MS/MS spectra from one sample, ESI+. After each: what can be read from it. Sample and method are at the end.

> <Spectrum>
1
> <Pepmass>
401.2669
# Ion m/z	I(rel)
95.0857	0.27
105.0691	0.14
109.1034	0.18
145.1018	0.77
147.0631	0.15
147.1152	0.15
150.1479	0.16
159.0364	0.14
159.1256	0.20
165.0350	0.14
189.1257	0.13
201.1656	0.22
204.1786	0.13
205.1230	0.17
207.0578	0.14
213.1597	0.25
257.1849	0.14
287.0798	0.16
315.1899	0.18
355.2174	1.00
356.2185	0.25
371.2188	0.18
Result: Low-mass fragments fit 145.1018 C11H13+, 95.0857 C7H11+. Observed at 7.4 min.

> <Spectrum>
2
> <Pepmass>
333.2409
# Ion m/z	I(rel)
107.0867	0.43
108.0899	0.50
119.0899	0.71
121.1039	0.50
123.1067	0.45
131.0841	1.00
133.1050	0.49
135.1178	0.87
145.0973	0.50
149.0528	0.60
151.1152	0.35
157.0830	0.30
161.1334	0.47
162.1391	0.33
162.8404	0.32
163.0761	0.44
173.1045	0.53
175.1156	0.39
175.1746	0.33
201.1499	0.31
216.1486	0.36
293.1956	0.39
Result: Low-mass fragments fit 161.1334 C12H17+, 135.1178 C10H15+, 107.0867 C8H11+. Observed at 7.4 min.

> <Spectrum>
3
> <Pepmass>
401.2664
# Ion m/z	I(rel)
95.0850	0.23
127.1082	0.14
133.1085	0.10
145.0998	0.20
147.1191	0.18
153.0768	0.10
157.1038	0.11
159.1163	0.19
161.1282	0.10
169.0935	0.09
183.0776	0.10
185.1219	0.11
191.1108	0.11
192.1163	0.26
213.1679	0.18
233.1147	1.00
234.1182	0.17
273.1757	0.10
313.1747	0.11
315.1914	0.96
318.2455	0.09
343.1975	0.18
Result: No confident match or formula. Observed at 7.4 min.

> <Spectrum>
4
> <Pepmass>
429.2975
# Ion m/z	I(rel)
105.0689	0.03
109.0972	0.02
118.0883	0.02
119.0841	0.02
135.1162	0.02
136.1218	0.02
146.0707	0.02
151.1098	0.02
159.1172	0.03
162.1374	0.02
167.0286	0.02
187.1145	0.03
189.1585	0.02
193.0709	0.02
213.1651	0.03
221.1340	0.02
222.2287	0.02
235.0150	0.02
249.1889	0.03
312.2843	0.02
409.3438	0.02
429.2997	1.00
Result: Ion formula C25H42NaO4+; adduct and structure open. Another ion of the same compound would help confirm this. Observed at 7.4 min.

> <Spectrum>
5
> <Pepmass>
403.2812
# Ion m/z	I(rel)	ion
105.0711	0.13	C8H9+
117.0711	0.18	C9H9+
119.0871	0.17
120.0862	0.13
121.1038	0.20
131.0857	0.19	C10H11+
132.0832	0.15
133.1003	0.12	C10H13+
171.1389	0.30	C10H19O2+
174.1228	0.12
180.1428	0.14
184.0726	0.12
188.1469	0.17
234.1834	0.12
245.1909	0.11	C17H25O+ (C6H15NaO3 lost)
251.1169	0.16
275.2347	0.11	C17H32NaO+ (C6H8O3 lost)
279.2076	0.12
307.2285	0.11	C19H31O3+ (C4H9NaO lost)
340.2871	0.12
385.2712	1.00	C23H38NaO3+ (H2O lost)
403.2836	0.27
Result: Tentative composition C23H40NaO4+. This scan alone may not settle the call. Estimated probability 0.82. Observed at 7.5 min.

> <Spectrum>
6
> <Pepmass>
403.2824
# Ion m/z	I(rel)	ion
107.0819	0.13
125.0963	0.15	C8H13O+
131.0831	0.13
172.1226	0.12
185.1328	0.12	C14H17+
197.1306	0.09
199.0250	0.10
210.0556	0.09
223.0629	0.10
253.1984	0.30
256.2130	0.13
263.2128	0.19
290.2075	0.09
313.2904	0.11
319.2005	0.10
335.2690	0.14
363.2920	0.15	C23H39O3+ (HNaO lost)
364.2859	0.14
385.2711	1.00	C23H38NaO3+ (H2O lost)
386.2744	0.19
401.2690	0.09
403.2837	0.44	C23H40NaO4+ (precursor)
Result: Tentative composition C23H40NaO4+. This scan alone may not settle the call. Estimated probability 0.82. Observed at 7.5 min.

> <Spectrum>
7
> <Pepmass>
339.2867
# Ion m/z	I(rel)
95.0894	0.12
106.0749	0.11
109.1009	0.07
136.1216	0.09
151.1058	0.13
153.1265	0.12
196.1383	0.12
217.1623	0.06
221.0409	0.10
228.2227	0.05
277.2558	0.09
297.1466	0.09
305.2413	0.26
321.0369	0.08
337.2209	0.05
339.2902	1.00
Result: Tentative composition C21H39O3+. This scan alone may not settle the call. Observed at 7.6 min.

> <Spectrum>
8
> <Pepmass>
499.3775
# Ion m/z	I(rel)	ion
145.1017	0.07	C11H13+
179.1077	1.00	C11H15O2+
180.1078	0.13
311.1945	0.07
326.2619	0.12
339.2658	0.24	C24H35O+ (C8H16O3 lost)
339.3034	0.08	C25H39+ (C7H12O4 lost)
354.2852	0.08
381.3109	0.19
382.3162	0.31
383.3257	0.13
397.3043	0.14
411.3270	0.18	C28H43O2+ (C4H8O2 lost)
412.3282	0.19
423.3152	0.08
425.3127	0.12
468.3567	0.09
481.3691	0.50	C32H49O3+ (H2O lost)
482.3751	0.20
497.2996	0.10
497.3585	0.21
499.3735	0.32	C32H51O4+ (precursor)
Result: Tentative composition C32H51O4+. Estimated probability 0.54. Observed at 7.7 min.

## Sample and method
Sample origin: Oculina patagonica
Instrument: maXis
Sample: material: coral tissue; setting: 20 °C; treatment: uninfected control; method: C18 reversed phase, ESI positive, maXis Q-TOF
Project: Metabolomes from O. patagonica - V. mediterranei - V. coralliilyticus co-cultures
